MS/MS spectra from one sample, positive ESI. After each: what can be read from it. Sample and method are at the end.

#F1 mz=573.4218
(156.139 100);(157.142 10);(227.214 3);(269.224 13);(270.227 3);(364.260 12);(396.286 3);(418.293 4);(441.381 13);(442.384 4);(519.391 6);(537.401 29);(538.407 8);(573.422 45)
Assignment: Precursor loses 2 H2O to 537.401. Small ions: 156.139 C9H18NO+. No formula scored well. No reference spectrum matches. Retention 4.5 min.

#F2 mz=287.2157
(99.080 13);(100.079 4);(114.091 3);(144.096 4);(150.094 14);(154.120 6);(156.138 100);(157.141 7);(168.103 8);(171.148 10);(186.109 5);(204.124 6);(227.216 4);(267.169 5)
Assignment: Small ions: 156.138 C9H18NO+, 99.080 C6H11O+. Tentative formulas, best first: C15H31N2OS+ (score 0.14, explains 34%). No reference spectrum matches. Retention 4.5 min.

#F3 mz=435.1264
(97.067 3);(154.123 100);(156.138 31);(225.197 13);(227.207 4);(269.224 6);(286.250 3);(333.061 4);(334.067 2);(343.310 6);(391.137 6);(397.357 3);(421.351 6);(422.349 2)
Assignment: Composition C19H24NaO10+; not identified further. A better scan would help confirm this. Some main peaks are unassigned, so the spectrum may be mixed. Retention 4.5 min.

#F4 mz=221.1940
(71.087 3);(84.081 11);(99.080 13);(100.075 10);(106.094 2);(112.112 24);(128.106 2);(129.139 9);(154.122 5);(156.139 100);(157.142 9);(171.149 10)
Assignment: No formula scored well. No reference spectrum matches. Retention 4.6 min.

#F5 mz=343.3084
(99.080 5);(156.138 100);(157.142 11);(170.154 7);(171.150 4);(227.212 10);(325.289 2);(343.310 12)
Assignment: Small ions: 170.154 C10H20NO+, 156.138 C9H18NO+, 99.080 C6H11O+. No formula scored well. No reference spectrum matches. Retention 4.6 min.

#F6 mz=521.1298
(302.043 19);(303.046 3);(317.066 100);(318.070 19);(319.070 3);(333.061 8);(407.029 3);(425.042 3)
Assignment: Likely formula C24H24O13 ([M+H]+, ion C24H25O13+). Retention 4.6 min.
Fragment ions: 317.066 C16H13O7+

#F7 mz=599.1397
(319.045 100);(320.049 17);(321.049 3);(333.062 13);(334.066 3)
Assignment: Tentative formulas, best first: C24H32NaO14S+ (score 0.31, explains 96%). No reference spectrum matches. Retention 4.7 min.

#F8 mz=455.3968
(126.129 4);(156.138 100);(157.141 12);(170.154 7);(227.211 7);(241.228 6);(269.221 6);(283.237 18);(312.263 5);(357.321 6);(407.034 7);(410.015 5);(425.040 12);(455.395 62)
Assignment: Tentative formulas, best first: C25H51N4O3+ (score 0.89, explains 53%). The first would be C25H50N4O3 as [M+H]+. Under C25H51N4O3+: peaks explained: 283.237 C16H31N2O2+, 269.221 C15H29N2O2+, 241.228 C14H29N2O+, 227.211 C13H27N2O+, 170.154 C10H20NO+, 156.138 C9H18NO+. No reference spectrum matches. Retention 4.7 min.

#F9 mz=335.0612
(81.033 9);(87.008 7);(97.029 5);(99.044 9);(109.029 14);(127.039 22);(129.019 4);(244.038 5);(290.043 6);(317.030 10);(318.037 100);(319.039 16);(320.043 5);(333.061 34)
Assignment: Small ions: 127.039 C6H7O3+, 109.029 C6H5O2+, 99.044 C5H7O2+, 97.029 C5H5O2+, 87.008 C3H3O3+, 81.033 C5H5O+. No formula scored well. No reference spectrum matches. Retention 4.9 min.

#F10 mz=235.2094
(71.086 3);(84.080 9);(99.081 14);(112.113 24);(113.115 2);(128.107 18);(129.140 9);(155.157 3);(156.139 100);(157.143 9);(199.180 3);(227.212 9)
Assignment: No formula scored well. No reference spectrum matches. Retention 5.0 min.

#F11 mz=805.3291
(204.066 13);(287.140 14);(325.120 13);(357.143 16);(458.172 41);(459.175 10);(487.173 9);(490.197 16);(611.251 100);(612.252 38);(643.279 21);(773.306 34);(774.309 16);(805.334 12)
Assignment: Tentatively Ep-PxB-5, C=CC1=C(C)C(=Cc2[nH]c(C3c4[nH]c(Cc5[nH]c(C=O)c(C)c5CCOC5OC(CO)C(O)C(O)C5O)c(C)c4C(=O)C3C(=O)OC)c(CCC(=O)O)c2C)NC1=O or a related isomer (C41H48N4O13, [M+H]+). Class: Tetrapyrroles and derivatives. Retention 5.0 min.
Fragment ions: 805.334 C41H49N4O13+ precursor | 643.279 C40H39N2O6+ (loss of CH10N2O7) | 611.251 C34H35N4O7+ (loss of C7H14O6) | 490.197 C27H28N3O6+ | 357.143 C19H21N2O5+ | 325.120 C21H15N3O+• | 204.066 C11H10NO3+
Candidates for C41H48N4O13 [M+H]+, with the chance of each: Ep-PxB-5, C=CC1=C(C)C(=Cc2[nH]c(C3c4[nH]c(Cc5[nH]c(C=O)c(C)c5CCOC5OC(CO)C(O)C(O)C5O)c(C)c4C(=O)C3C(=O)OC)c(CCC(=O)O)c2C)NC1=O: 57% | C=CC1=C(C)C(=Cc2[nH]c(C3c4[nH]c(Cc5[nH]c(C=O)c(C)c5CCO)c(C)c4C(=O)C3C(=O)OC)c(CCC(=O)OC3OC(CO)C(O)C(O)C3O)c2C)NC1=O (in silico): 3% | not listed: 40%

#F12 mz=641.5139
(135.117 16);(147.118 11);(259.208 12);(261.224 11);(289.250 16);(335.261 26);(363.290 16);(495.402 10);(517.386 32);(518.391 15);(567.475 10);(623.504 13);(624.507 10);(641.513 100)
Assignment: Composition C41H69O5+; not identified further. Retention 10.1 min.

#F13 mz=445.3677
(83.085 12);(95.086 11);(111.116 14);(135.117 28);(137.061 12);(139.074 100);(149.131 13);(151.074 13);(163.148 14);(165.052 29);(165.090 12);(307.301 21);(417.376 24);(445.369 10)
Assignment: Tentative composition C29H49O3+. A better scan would help confirm this. Retention 10.8 min.
Fragment ions: 445.369 C29H49O3+ precursor | 165.090 C10H13O2+ | 163.148 C12H19+ | 151.074 C9H11O2+ | 139.074 C8H11O2+ | 135.117 C10H15+ | 111.116 C8H15+ | 95.086 C7H11+ | 83.085 C6H11+

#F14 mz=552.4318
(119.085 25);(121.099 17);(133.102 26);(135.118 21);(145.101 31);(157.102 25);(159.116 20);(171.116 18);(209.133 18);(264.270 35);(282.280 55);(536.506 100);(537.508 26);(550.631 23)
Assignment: Small ions: 171.116 C13H15+, 145.101 C11H13+, 119.085 C9H11+. No formula scored well. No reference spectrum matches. Retention 10.9 min.

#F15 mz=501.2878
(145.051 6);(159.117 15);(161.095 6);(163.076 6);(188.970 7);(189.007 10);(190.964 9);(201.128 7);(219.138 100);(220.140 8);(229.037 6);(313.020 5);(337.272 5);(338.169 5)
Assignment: Small ions: 161.095 C11H13O+, 159.117 C12H15+. No formula scored well. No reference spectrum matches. Retention 11.1 min.

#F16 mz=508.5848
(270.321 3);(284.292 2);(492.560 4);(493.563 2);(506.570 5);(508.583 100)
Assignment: Reads as inorganic or metal-containing ion. Retention 12.6 min.

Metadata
Source given for the study: food metagenome
Instrument: maXis
Study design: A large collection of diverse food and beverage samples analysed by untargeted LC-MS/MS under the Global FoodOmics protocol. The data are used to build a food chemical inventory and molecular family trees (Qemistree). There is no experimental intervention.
Material: marigold
Method: dilution 1x
Dataset: GFOP - subsets - Qemistree
Repository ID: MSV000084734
